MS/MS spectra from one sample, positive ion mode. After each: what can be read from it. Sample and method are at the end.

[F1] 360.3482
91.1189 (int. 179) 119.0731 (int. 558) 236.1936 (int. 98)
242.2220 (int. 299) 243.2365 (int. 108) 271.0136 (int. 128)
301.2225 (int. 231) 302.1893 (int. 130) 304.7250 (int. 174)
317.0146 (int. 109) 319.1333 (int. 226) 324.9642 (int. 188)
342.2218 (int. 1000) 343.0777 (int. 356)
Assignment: Tentative composition C21H46NO3+. A better scan would help confirm this. RT 27.3 min.

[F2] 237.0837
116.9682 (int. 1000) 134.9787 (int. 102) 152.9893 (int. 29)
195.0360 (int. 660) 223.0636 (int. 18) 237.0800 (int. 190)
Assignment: Likely calcium adduct ion: CaC8H21O3S+. RT 27.3 min.

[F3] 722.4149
184.0732 (int. 33)(C10H11NNaO+) 185.0766 (int. 5) 191.1429 (int. 25)(C13H19O+)
213.1248 (int. 197)(C13H18NaO+) 532.2776 (int. 499)(C29H39N3NaO5+) 533.2759 (int. 9)
722.4130 (int. 1000)(precursor)
Assignment: Tentatively Antioxidant TH-1790, Cc1cc(C(C)(C)C)c(O)c(C)c1Cn1c(=O)n(Cc2c(C)cc(C(C)(C)C)c(O)c2C)c(=O)n(Cc2c(C)cc(C(C)(C)C)c(O)c2C)c1=O (C42H57N3O6, [M+Na]+). Class: Benzene and substituted derivatives. RT 27.4 min.
Possible structures for C42H57N3O6 [M+Na]+ (probability): Antioxidant TH-1790, Cc1cc(C(C)(C)C)c(O)c(C)c1Cn1c(=O)n(Cc2c(C)cc(C(C)(C)C)c(O)c2C)c(=O)n(Cc2c(C)cc(C(C)(C)C)c(O)c2C)c1=O: 0.57; CCc1cc(Cn2c(=O)n(Cc3cc(CC)c(O)c(C(C)(C)C)c3)c(=O)n(Cc3cc(CC)c(O)c(C(C)(C)C)c3)c2=O)cc(C(C)(C)C)c1O: 0.04; CC(C)c1cc(Cn2c(=O)n(Cc3cc(C(C)C)c(O)c(C(C)C)c3)c(=O)n(Cc3cc(C(C)C)c(O)c(C(C)C)c3)c2=O)cc(C(C)C)c1O: 0.04; not listed: 0.35

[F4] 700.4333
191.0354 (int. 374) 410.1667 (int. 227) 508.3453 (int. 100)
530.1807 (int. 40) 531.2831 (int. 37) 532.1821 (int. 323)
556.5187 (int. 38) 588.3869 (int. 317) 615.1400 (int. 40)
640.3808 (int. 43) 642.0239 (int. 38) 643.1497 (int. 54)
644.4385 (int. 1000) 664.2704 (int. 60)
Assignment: Tentative composition C42H58N3O6+. Another ion of the same compound would help confirm this. RT 27.5 min.

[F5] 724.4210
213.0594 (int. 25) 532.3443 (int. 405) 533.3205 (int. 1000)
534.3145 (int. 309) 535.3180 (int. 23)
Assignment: Tentative composition C42H57N3NaO6+. What was isolated is the M+2 isotope of that ion. RT 27.6 min.

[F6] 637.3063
147.1168 (int. 133)(C11H15+) 165.0319 (int. 27) 184.0733 (int. 129)(C9H12O4+•)
189.1634 (int. 28) 239.0467 (int. 98)(C11H12O4P+) 295.1093 (int. 48)(C15H20O4P+)
337.0234 (int. 601)(C11H15O8P2+) 353.1870 (int. 31) 393.0859 (int. 696)(C15H23O8P2+)
413.0542 (int. 20) 469.1170 (int. 266)(C21H27O8P2+) 525.1794 (int. 914)(C25H35O8P2+)
581.2421 (int. 1000)(C29H43O8P2+ (C4H8 lost)) 637.3031 (int. 127)(precursor)
Assignment: Tentative composition C33H51O8P2+. RT 27.6 min.
Possible structures for C33H50O8P2 [M+H]+ (probability): CC(C)(C)c1ccc(OP2(=O)OCC3(CO2)COP(=O)(Oc2ccc(C(C)(C)C)cc2C(C)(C)C)OC3)c(C(C)(C)C)c1: 0.28; not listed: 0.72

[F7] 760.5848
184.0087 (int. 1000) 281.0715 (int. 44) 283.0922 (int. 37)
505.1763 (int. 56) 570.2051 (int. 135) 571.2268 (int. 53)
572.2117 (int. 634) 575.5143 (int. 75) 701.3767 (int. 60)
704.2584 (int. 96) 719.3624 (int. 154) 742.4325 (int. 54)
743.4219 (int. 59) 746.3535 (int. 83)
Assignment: Tentative composition C42H83NO8P+. RT 27.7 min.

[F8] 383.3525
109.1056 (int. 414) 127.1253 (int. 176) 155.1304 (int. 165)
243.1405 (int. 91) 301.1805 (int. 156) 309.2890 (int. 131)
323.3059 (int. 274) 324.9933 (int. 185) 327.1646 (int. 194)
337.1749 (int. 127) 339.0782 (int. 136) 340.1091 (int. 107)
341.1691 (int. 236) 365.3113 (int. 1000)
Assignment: Composition C24H47O3+; not identified further. A better scan would help confirm this. RT 27.8 min.

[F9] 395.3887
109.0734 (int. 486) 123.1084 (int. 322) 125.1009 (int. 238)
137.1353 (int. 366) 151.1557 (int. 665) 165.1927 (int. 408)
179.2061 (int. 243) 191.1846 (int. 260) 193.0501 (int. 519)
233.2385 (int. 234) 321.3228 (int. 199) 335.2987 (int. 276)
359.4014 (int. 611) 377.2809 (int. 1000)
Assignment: Composition C26H51O2+; not identified further. A better scan would help confirm this. Some main peaks are unassigned, so the spectrum may be mixed. RT 27.9 min.

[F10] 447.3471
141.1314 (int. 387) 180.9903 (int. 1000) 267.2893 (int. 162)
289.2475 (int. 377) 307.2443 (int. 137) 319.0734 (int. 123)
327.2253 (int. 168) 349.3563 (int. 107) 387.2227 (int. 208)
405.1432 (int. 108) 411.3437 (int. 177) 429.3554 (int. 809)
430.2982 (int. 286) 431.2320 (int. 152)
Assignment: Tentative composition C28H47O4+. Some main peaks are unassigned, so the spectrum may be mixed. RT 27.9 min.

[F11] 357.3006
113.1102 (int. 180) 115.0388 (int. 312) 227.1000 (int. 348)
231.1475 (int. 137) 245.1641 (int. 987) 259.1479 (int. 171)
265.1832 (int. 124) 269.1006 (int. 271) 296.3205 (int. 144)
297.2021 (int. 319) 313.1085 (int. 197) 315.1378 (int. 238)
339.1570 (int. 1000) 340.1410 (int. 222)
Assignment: Composition C21H41O4+; not identified further. A better scan would help confirm this. Some main peaks are unassigned, so the spectrum may be mixed. RT 28.2 min.

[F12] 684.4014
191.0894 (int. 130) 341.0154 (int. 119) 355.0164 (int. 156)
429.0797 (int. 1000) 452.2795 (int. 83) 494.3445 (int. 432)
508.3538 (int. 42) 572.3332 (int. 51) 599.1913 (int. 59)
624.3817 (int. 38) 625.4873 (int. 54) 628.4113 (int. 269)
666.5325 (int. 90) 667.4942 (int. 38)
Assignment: Reads as siloxane background ion. A better scan would help confirm this. RT 28.3 min.

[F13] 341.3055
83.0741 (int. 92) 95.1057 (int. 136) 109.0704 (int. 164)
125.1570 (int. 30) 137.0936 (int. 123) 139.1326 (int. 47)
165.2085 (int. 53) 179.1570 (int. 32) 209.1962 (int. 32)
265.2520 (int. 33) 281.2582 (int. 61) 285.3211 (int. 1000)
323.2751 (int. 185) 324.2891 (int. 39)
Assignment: Composition C21H41O3+; not identified further. A better scan would help confirm this. RT 28.3 min.

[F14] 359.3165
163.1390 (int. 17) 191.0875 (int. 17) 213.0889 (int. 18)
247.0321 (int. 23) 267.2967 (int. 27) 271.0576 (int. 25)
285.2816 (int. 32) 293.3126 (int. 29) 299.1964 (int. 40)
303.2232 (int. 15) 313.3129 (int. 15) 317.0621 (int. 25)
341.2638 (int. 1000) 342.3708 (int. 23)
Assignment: Tentative composition C21H43O4+. A better scan would help confirm this. RT 28.5 min.

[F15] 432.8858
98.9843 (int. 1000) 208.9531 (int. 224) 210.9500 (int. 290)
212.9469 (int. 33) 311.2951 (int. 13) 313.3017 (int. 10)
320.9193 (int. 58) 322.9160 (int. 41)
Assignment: Reads as inorganic or metal-containing ion. RT 28.5 min.

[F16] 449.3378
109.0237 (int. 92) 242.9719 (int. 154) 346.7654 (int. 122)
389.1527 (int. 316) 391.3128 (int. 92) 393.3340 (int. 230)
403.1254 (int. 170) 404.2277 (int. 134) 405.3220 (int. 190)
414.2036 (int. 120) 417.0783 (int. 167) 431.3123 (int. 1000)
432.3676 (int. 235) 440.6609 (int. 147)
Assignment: Tentative composition C26H45N2O4+. A better scan would help confirm this. RT 28.6 min.

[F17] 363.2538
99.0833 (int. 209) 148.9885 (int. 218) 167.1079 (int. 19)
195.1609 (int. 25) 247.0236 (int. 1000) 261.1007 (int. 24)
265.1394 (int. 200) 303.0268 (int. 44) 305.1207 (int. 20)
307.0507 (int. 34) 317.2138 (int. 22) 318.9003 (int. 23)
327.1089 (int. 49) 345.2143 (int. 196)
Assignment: Composition C22H35O4+; not identified further. A better scan would help confirm this. Some main peaks are unassigned, so the spectrum may be mixed. RT 28.6 min.

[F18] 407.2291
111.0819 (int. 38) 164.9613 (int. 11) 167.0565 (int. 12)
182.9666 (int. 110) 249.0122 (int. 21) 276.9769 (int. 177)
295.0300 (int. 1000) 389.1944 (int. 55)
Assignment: Composition C20H39O4S2+; not identified further. A better scan would help confirm this. Some main peaks are unassigned, so the spectrum may be mixed. RT 28.6 min.

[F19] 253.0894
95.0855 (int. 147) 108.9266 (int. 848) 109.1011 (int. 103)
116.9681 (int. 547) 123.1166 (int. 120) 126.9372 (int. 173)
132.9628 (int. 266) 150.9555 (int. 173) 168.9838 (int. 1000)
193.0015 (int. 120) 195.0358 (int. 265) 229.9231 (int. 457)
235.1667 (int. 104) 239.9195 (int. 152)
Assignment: Fragments with one fitting formula: 123.1166 C9H15+, 109.1011 C8H13+, 95.0855 C7H11+. No formula scored well. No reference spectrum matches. RT 28.7 min.

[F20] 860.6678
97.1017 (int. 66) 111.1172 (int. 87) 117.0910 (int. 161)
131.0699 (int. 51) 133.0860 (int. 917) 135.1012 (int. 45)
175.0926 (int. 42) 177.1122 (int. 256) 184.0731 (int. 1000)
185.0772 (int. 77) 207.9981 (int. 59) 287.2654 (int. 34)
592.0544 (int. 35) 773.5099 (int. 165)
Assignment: Fragments with one fitting formula: 133.0860 C6H13O3+, 117.0910 C6H13O2+, 111.1172 C8H15+, 97.1017 C7H13+. No formula scored well. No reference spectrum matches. RT 28.7 min.

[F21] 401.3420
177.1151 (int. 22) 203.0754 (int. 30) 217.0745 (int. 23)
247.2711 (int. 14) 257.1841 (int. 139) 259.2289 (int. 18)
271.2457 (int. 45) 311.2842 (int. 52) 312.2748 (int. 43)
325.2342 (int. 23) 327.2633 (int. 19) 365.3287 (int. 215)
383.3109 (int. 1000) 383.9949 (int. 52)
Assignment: Composition C27H45O2+; not identified further. A better scan would help confirm this. Some main peaks are unassigned, so the spectrum may be mixed. RT 28.8 min.

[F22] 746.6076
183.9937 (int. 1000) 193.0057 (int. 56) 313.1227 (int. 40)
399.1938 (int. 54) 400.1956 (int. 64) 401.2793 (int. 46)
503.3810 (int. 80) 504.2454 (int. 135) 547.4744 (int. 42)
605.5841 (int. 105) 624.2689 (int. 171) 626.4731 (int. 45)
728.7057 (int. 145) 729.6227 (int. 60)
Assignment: Tentative composition C42H85NO7P+. RT 28.9 min.

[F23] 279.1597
95.0853 (int. 157)(C7H11+) 107.0852 (int. 127)(C8H11+) 109.1013 (int. 141)(C8H13+)
121.1014 (int. 171)(C9H13+) 123.1171 (int. 115)(C9H15+) 135.1167 (int. 98)(C10H15+)
149.0233 (int. 1000)(C8H5O3+) 180.9193 (int. 78) 200.9725 (int. 81)
201.0443 (int. 107) 219.0565 (int. 104) 220.9179 (int. 114)
238.9269 (int. 117) 261.2225 (int. 123)
Assignment: C16H23O4+; most likely C16H22O4 as [M+H]+. No structure assigned. Class: Benzene and substituted derivatives. RT 28.9 min.
Possible structures for C16H22O4 [M+H]+ (probability): Dibutyl phthalate, CCCCOC(=O)c1ccccc1C(=O)OCCCC: 0.09; Diisobutyl phthalate, CC(C)COC(=O)c1ccccc1C(=O)OCC(C)C: 0.03; not listed: 0.88

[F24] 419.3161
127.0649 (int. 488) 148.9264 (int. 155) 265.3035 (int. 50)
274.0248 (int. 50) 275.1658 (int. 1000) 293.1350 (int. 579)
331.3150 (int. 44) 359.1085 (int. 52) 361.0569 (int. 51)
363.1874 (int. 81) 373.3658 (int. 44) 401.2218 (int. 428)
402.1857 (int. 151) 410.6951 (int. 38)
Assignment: Tentative composition C26H43O4+. Some main peaks are unassigned, so the spectrum may be mixed. RT 28.9 min.

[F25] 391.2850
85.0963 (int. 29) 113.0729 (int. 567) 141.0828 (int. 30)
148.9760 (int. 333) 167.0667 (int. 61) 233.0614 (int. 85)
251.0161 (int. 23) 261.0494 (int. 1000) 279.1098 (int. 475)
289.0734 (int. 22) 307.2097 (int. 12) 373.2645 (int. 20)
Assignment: Tentative composition C24H39O4+. A better scan would help confirm this. Some main peaks are unassigned, so the spectrum may be mixed. RT 28.9 min.

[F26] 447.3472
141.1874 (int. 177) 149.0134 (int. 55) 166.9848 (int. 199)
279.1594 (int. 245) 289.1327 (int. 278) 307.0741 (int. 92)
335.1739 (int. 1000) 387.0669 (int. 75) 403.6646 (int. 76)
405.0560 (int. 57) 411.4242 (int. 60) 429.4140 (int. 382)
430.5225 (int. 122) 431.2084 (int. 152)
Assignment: Tentative composition C28H47O4+. Some main peaks are unassigned, so the spectrum may be mixed. RT 28.9 min.

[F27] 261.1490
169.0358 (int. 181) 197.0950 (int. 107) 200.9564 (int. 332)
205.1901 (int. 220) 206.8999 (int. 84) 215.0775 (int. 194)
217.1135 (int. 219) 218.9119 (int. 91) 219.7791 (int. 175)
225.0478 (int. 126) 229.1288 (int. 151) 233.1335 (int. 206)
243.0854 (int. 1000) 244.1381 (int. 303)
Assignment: No formula scored well. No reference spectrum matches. RT 29.0 min.

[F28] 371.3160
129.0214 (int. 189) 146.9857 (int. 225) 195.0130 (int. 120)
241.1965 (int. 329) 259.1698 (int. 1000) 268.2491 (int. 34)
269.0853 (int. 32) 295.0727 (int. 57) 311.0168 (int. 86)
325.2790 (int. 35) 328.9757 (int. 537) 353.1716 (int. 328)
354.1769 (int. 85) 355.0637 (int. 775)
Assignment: Composition C22H43O4+; not identified further. A better scan would help confirm this. Some main peaks are unassigned, so the spectrum may be mixed. RT 29.0 min.

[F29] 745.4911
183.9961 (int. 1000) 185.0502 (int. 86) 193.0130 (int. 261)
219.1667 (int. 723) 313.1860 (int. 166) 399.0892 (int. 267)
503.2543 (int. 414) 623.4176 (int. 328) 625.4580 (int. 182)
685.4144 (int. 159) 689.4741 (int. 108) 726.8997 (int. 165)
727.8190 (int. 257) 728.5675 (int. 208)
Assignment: Tentative composition C44H65N4O6+. Another ion of the same compound would help confirm this. RT 29.1 min.

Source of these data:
Species: Homo sapiens
Mass spectrometer: LTQ Orbitrap Velos
Extract: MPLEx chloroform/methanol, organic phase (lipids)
Material: cultured lung cells, lipid extract
Treatment: mock infection
Strain: Calu-3
Method: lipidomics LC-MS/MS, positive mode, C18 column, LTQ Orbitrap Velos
Time: 0 h
Data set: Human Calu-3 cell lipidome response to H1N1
Tags: omics, lipidomics, H7N9
Accession: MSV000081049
